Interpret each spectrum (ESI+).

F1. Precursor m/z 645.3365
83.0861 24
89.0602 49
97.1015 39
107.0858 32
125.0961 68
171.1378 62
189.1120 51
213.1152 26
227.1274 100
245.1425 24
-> Small ions: 107.0858 C8H11+, 97.1015 C7H13+, 89.0602 C4H9O2+, 83.0861 C6H11+. Often a marker: 89.0602 (polyethylene glycol unit); isomers are possible. Eluted at 4.6 min.

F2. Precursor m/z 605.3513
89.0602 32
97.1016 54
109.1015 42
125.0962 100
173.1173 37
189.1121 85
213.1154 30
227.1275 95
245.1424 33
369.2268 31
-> Ion formula probably C30H53O12+. Confidence 0.51. Eluted at 4.6 min.
Peak formulas, by exact mass: 369.2268 C20H33O6+; 227.1275 C12H19O4+; 189.1121 C9H17O4+; 173.1173 C9H17O3+; 109.1015 C8H13+; 97.1016 C7H13+; 89.0602 C4H9O2+

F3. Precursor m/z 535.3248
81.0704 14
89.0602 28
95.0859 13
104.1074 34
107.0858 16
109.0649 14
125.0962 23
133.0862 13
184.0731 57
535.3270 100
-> Small ions: 133.0862 C6H13O3+, 109.0649 C7H9O+, 107.0858 C8H11+, 104.1074 C5H14NO+, 95.0859 C7H11+, 89.0602 C4H9O2+, 81.0704 C6H9+. Often a marker: 133.0862 (polyethylene glycol unit), 104.1074 (choline), 89.0602 (polyethylene glycol unit); isomers are possible. Eluted at 4.6 min.

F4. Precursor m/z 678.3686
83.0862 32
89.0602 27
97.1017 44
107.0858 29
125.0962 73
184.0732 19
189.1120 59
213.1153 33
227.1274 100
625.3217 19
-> Ion formula probably C32H56NO14+. Another ion of the same compound would help confirm this. Confidence 0.66. Eluted at 4.6 min.
Peak formulas, by exact mass: 625.3217 C32H49O12+; 227.1274 C12H19O4+; 213.1153 C14H15NO+•; 189.1120 C9H17O4+; 184.0732 C9H12O4+•; 107.0858 C8H11+; 97.1017 C7H13+; 89.0602 C4H9O2+; 83.0862 C6H11+

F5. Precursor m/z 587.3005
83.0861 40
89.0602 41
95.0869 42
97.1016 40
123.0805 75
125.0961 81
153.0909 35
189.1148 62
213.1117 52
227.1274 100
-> Small ions: 97.1016 C7H13+, 89.0602 C4H9O2+, 83.0861 C6H11+. Often a marker: 89.0602 (polyethylene glycol unit); isomers are possible. Eluted at 4.6 min.

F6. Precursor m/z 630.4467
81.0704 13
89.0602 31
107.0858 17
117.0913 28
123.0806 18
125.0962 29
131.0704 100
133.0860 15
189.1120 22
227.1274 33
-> Formula candidates: C32H66NNaO7P+, score 0.32. Small ions: 133.0860 C6H13O3+, 131.0704 C6H11O3+, 117.0913 C6H13O2+, 107.0858 C8H11+, 89.0602 C4H9O2+, 81.0704 C6H9+. Often a marker: 133.0860 (polyethylene glycol unit), 89.0602 (polyethylene glycol unit); isomers are possible. Eluted at 4.6 min.

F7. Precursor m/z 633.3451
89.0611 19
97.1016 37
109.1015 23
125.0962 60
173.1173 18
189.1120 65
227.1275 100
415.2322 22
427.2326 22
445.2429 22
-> Ion formula probably C31H53O13+. Another ion of the same compound would help confirm this. Confidence 0.55. Eluted at 4.7 min.
Peak formulas, by exact mass: 445.2429 C22H37O9+; 427.2326 C22H35O8+; 415.2322 C21H35O8+; 227.1275 C12H19O4+; 189.1120 C9H17O4+; 173.1173 C9H17O3+; 109.1015 C8H13+; 97.1016 C7H13+

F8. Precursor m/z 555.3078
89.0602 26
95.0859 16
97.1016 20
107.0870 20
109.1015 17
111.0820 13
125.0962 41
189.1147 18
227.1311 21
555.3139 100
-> Small ions: 109.1015 C8H13+, 97.1016 C7H13+, 95.0859 C7H11+, 89.0602 C4H9O2+. Often a marker: 89.0602 (polyethylene glycol unit); isomers are possible. Eluted at 4.5 min.

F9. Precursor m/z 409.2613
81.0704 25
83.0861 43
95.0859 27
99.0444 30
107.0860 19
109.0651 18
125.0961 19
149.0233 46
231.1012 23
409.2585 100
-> Formula candidates: C20H41O6S+, score 0.81. If right, neutral C20H40O6S, [M+H]+. If C20H41O6S+: fragment formulas: 109.0651 C7H9O+, 107.0860 C8H11+, 99.0444 C5H7O2+, 95.0859 C7H11+, 83.0861 C6H11+, 81.0704 C6H9+. Eluted at 4.6 min.

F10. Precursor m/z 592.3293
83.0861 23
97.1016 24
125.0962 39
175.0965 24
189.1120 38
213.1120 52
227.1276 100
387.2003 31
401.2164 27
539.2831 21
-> Ion formula probably C28H50NO12+. Eluted at 4.6 min.
Peak formulas, by exact mass: 401.2164 C20H33O8+; 227.1276 C12H19O4+; 213.1120 C11H17O4+; 189.1120 C9H17O4+; 175.0965 C8H15O4+; 97.1016 C7H13+; 83.0861 C6H11+

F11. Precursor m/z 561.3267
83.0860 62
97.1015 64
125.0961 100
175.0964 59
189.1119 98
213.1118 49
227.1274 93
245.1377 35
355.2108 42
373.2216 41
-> Ion formula probably C28H49O11+. Eluted at 4.7 min.
Peak formulas, by exact mass: 373.2216 C19H33O7+; 355.2108 C19H31O6+; 245.1377 C12H21O5+; 227.1274 C12H19O4+; 213.1118 C11H17O4+; 189.1119 C9H17O4+; 175.0964 C8H15O4+; 97.1015 C7H13+; 83.0860 C6H11+

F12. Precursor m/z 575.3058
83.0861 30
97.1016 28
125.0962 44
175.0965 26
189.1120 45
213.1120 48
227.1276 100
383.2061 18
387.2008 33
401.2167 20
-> Ion formula probably C28H47O12+. Eluted at 4.6 min.
Peak formulas, by exact mass: 401.2167 C20H33O8+; 387.2008 C19H31O8+; 383.2061 C20H31O7+; 227.1276 C12H19O4+; 213.1120 C11H17O4+; 189.1120 C9H17O4+; 175.0965 C8H15O4+; 97.1016 C7H13+; 83.0861 C6H11+

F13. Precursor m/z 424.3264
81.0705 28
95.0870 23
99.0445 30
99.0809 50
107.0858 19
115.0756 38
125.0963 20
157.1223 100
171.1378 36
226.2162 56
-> Ion formula probably C21H46NO7+. Confidence 0.71. Eluted at 4.6 min.
Peak formulas, by exact mass: 226.2162 C14H28NO+; 171.1378 C10H19O2+; 157.1223 C9H17O2+; 115.0756 C6H11O2+; 107.0858 C8H11+; 99.0809 C6H11O+; 99.0445 C5H7O2+; 81.0705 C6H9+

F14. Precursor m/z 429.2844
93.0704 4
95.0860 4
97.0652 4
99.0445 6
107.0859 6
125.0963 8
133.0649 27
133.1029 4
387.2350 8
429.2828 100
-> Ion formula probably C23H41O7+. Possibly formed in the source. Confidence 0.70. Eluted at 4.6 min.
Peak formulas, by exact mass: 429.2828 C23H41O7+ precursor; 133.0649 C9H9O+; 107.0859 C8H11+; 99.0445 C5H7O2+; 97.0652 C6H9O+; 95.0860 C7H11+; 93.0704 C7H9+

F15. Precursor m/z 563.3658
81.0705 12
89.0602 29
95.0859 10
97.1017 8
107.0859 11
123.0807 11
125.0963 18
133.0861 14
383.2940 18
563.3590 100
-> Small ions: 133.0861 C6H13O3+, 107.0859 C8H11+, 97.1017 C7H13+, 95.0859 C7H11+, 89.0602 C4H9O2+, 81.0705 C6H9+. Often a marker: 133.0861 (polyethylene glycol unit), 89.0602 (polyethylene glycol unit); isomers are possible. Eluted at 4.6 min.

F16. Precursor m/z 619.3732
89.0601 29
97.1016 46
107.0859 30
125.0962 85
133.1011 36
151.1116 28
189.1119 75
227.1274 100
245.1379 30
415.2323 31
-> Small ions: 151.1116 C10H15O+, 133.1011 C10H13+, 107.0859 C8H11+, 97.1016 C7H13+, 89.0601 C4H9O2+. Often a marker: 89.0601 (polyethylene glycol unit); isomers are possible. Eluted at 4.7 min.

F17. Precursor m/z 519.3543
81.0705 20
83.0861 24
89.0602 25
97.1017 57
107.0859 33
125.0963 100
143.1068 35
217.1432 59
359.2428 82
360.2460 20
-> Ion formula probably C27H51O9+. Eluted at 4.6 min.
Peak formulas, by exact mass: 359.2428 C19H35O6+; 217.1432 C11H21O4+; 143.1068 C8H15O2+; 107.0859 C8H11+; 97.1017 C7H13+; 89.0602 C4H9O2+; 83.0861 C6H11+; 81.0705 C6H9+

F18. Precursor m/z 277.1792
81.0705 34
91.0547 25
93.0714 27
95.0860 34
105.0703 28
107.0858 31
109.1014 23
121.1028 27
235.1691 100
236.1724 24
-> Formula candidates: C17H25O3+, score 0.30. Mass differences fit C2H2O to 235.1691. Small ions: 109.1014 C8H13+, 107.0858 C8H11+, 105.0703 C8H9+, 95.0860 C7H11+, 91.0547 C7H7+, 81.0705 C6H9+. Often a marker: 91.0547 (benzyl or tropylium); isomers are possible. Eluted at 4.7 min.

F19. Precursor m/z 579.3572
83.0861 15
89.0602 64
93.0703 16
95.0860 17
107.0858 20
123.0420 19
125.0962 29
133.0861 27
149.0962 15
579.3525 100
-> Ion formula probably C28H52NO11+. Eluted at 4.6 min.

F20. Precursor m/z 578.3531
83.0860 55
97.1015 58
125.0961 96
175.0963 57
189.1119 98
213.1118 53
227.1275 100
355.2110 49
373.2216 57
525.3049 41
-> Ion formula probably C28H52NO11+. Eluted at 4.7 min.
Peak formulas, by exact mass: 525.3049 C28H45O9+; 373.2216 C19H33O7+; 355.2110 C19H31O6+; 227.1275 C12H19O4+; 213.1118 C11H17O4+; 189.1119 C9H17O4+; 175.0963 C8H15O4+; 97.1015 C7H13+; 83.0860 C6H11+

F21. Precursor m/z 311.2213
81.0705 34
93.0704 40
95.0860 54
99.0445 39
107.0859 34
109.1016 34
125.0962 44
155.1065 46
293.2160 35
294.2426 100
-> Composition C18H31O4+; not identified further. Confidence 0.98. Eluted at 4.7 min.
Peak formulas, by exact mass: 155.1065 C9H15O2+; 109.1016 C8H13+; 107.0859 C8H11+; 99.0445 C5H7O2+; 95.0860 C7H11+; 93.0704 C7H9+; 81.0705 C6H9+

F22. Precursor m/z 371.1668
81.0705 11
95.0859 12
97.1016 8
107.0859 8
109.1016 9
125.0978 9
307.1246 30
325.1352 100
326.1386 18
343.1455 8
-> Small ions: 109.1016 C8H13+, 107.0859 C8H11+, 97.1016 C7H13+, 95.0859 C7H11+, 81.0705 C6H9+. Eluted at 4.7 min.

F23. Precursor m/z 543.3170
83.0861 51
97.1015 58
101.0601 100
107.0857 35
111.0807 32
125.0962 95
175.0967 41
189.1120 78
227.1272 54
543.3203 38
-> Ion formula probably C28H47O10+. Confidence 0.88. Eluted at 4.7 min.
Peak formulas, by exact mass: 543.3203 C28H47O10+ precursor; 227.1272 C12H19O4+; 189.1120 C9H17O4+; 175.0967 C8H15O4+; 111.0807 C7H11O+; 107.0857 C8H11+; 101.0601 C5H9O2+; 97.1015 C7H13+; 83.0861 C6H11+

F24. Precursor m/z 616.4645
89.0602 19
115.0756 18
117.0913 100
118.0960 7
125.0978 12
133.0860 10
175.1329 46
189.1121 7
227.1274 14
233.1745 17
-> [M+NH4]+ of C30H62O11; probably PPG (10), CC(O)COC(C)COC(C)COC(C)COC(C)COC(C)COC(C)COC(C)COC(C)COC(C)CO or a near isomer. Confidence 0.85. Eluted at 4.6 min.
Possible structures for C30H62O11 [M+NH4]+ (probability): PPG (10), CC(O)COC(C)COC(C)COC(C)COC(C)COC(C)COC(C)COC(C)COC(C)COC(C)CO (0.45); CC(O)COC(C)COC(C)COC(C)COC(C)COCC(C)OCC(C)OCC(C)OCC(C)OCC(C)O (0.05); none of these (0.50)
Peak formulas, by exact mass: 233.1745 C12H25O4+; 227.1274 C12H19O4+; 189.1121 C9H17O4+; 175.1329 C9H19O3+; 133.0860 C6H13O3+; 117.0913 C6H13O2+; 115.0756 C6H11O2+; 89.0602 C4H9O2+

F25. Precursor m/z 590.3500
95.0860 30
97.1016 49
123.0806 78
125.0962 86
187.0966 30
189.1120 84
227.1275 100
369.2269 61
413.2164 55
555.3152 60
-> Ion formula probably C29H52NO11+. Confidence 0.67. Eluted at 4.7 min.
Peak formulas, by exact mass: 555.3152 C29H47O10+; 413.2164 C21H33O8+; 369.2269 C20H33O6+; 227.1275 C12H19O4+; 189.1120 C9H17O4+; 187.0966 C9H15O4+; 97.1016 C7H13+; 95.0860 C7H11+

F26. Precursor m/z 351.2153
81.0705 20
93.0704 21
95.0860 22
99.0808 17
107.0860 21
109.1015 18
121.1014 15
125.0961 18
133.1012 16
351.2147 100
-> Ion formula probably C18H32NaO5+. Confidence 0.58. Eluted at 4.6 min.
Peak formulas, by exact mass: 351.2147 C18H32NaO5+ precursor; 133.1012 C10H13+; 109.1015 C8H13+; 107.0860 C8H11+; 99.0808 C6H11O+; 95.0860 C7H11+; 93.0704 C7H9+; 81.0705 C6H9+

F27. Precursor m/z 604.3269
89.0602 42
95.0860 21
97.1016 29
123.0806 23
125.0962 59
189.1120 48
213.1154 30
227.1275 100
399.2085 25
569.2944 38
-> Small ions: 97.1016 C7H13+, 95.0860 C7H11+, 89.0602 C4H9O2+. Often a marker: 89.0602 (polyethylene glycol unit); isomers are possible. Eluted at 4.7 min.

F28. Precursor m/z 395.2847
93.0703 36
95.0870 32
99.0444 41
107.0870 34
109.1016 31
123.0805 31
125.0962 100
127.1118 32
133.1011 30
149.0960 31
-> Small ions: 133.1011 C10H13+, 127.1118 C8H15O+, 109.1016 C8H13+, 99.0444 C5H7O2+, 93.0703 C7H9+. Eluted at 4.6 min.

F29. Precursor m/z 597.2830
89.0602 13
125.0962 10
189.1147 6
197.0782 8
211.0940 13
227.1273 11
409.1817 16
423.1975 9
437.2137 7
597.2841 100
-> Small ions: 89.0602 C4H9O2+. Often a marker: 89.0602 (polyethylene glycol unit); isomers are possible. Eluted at 4.6 min.

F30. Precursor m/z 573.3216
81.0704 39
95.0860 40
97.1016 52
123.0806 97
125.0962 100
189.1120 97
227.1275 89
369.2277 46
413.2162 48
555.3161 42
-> Small ions: 97.1016 C7H13+, 95.0860 C7H11+, 81.0704 C6H9+. Eluted at 4.7 min.

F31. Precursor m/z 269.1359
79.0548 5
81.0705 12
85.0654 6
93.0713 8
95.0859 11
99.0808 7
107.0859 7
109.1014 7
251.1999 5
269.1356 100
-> Ion formula probably C12H22NaO5+. Confidence 0.56. Eluted at 4.6 min.
Peak formulas, by exact mass: 269.1356 C12H22NaO5+ precursor; 109.1014 C8H13+; 107.0859 C8H11+; 99.0808 C6H11O+; 95.0859 C7H11+; 85.0654 C5H9O+; 81.0705 C6H9+; 79.0548 C6H7+

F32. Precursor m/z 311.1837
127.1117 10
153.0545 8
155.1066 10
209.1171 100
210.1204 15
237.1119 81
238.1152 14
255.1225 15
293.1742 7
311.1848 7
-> C17H27O5+; most likely C17H26O5 as [M+H]+. No structure assigned. Confidence 0.89. Eluted at 4.6 min.
Peak formulas, by exact mass: 311.1848 C17H27O5+ precursor; 293.1742 C17H25O4+; 255.1225 C13H19O5+; 237.1119 C13H17O4+; 209.1171 C12H17O3+; 155.1066 C9H15O2+; 153.0545 C8H9O3+; 127.1117 C8H15O+

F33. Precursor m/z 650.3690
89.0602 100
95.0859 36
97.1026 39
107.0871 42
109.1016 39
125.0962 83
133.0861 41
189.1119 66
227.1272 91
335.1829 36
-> Small ions: 133.0861 C6H13O3+, 109.1016 C8H13+, 95.0859 C7H11+, 89.0602 C4H9O2+. Often a marker: 133.0861 (polyethylene glycol unit), 89.0602 (polyethylene glycol unit); isomers are possible. Eluted at 4.6 min.

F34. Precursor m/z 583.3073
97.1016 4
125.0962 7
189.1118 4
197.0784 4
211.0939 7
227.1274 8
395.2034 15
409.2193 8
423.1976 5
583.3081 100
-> Ion formula probably C28H48NaO11+. Confidence 0.57. Eluted at 4.7 min.
Peak formulas, by exact mass: 583.3081 C28H48NaO11+ precursor; 409.2193 C20H34NaO7+; 395.2034 C19H32NaO7+; 227.1274 C12H19O4+; 211.0939 C9H16NaO4+; 197.0784 C8H14NaO4+; 189.1118 C9H17O4+; 97.1016 C7H13+

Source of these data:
Source given for the study: environmental samples
Mass spectrometer: Q Exactive
Preparation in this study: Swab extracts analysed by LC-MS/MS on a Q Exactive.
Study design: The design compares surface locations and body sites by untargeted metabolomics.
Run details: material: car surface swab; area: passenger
Dataset: MS Human habitat Group 3
